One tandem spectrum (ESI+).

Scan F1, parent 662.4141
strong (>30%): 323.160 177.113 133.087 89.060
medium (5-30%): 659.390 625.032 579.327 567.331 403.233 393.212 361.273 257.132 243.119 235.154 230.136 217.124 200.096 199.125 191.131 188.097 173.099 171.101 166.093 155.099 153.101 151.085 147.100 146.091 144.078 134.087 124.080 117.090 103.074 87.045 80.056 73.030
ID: Small ions: 133.087 C6H13O3+, 89.060 C4H9O2+, 87.045 C4H7O2+. Retention time: 6.2 min.

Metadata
Organism: Homo sapiens
Mass spectrometer: maXis
Preparation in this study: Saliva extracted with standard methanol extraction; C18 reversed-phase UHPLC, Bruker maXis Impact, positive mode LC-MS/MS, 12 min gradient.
Time: time point 9
Extract: methanol
Treatment: after tooth brushing
Material: saliva
Project: SEED - Saliva Metabolomics
Keywords: SEED, Saliva
